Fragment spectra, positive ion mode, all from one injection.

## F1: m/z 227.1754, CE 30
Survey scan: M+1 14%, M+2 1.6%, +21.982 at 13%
55.054,"1"
69.070,"2"
83.086,"4"
86.060,"2"
86.096,"6" "C5H12N+"
100.112,"100" "C6H14N+"
117.139,"2"
131.082,"1"
139.086,"1"
209.165,"26" "C12H21N2O+ (loss of H2O)"
227.176,"38" "C12H23N2O2+ (precursor)"
ID: Tentatively 1,8-diazacyclotetradecane-2,7-dione, O=C1CCCCC(=O)NCCCCCCN1 (C12H22N2O2, [M+H]+). (p = 0.53). RT 4.5 min.
Structure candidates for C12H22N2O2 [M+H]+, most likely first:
0.53 1,8-diazacyclotetradecane-2,7-dione, O=C1CCCCC(=O)NCCCCCCN1
0.47 something else

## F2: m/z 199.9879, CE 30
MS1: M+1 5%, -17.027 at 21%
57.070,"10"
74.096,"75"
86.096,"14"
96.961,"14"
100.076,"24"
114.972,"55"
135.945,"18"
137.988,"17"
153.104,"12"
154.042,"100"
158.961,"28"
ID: No formula scored well. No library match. RT 4.5 min.

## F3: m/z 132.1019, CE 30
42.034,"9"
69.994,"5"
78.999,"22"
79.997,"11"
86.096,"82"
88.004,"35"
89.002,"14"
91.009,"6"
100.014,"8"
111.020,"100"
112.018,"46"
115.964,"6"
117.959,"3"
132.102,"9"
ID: Composition C6H14NO2+; not identified further. Some main peaks are unassigned, so the spectrum may be mixed. The spectrum may be mixed. RT 4.5 min.

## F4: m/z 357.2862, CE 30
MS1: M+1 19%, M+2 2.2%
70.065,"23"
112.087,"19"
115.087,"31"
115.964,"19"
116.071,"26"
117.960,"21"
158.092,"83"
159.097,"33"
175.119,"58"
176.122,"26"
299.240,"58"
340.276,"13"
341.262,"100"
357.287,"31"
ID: Composition C18H37N4O3+; not identified further. RT 4.5 min.

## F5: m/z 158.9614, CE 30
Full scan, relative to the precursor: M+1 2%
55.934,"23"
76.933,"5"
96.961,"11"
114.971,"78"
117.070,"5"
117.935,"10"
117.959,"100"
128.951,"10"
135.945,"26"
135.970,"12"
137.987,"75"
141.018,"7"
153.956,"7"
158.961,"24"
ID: Likely inorganic or metal-containing ion. (p = 0.80). RT 4.5 min.

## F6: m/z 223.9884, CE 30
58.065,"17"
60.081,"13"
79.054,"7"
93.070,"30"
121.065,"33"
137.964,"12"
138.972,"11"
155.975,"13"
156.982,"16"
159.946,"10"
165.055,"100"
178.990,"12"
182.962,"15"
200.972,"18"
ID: No formula scored well. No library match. The spectrum may be mixed. RT 4.5 min.

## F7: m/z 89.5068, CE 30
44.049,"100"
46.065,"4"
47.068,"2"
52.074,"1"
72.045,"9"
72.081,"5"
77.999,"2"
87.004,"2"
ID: No formula scored well. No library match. The spectrum may be mixed. RT 4.5 min.

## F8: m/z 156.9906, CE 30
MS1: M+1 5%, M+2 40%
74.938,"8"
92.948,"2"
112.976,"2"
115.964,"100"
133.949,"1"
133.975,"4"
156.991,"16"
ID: Likely inorganic or metal-containing ion. (p = 0.80). RT 4.5 min.

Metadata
Species: Lacticaseibacillus casei
MS platform: Thermo Orbitrap Exploris 120
Treatment: hydrogen peroxide oxidative stress
Medium: MRS
Material: bacterial cells
Genotype: wild type
Method: positive ion mode, reversed phase
Time: 2 hours
Dose: 1.5 mM
Dataset: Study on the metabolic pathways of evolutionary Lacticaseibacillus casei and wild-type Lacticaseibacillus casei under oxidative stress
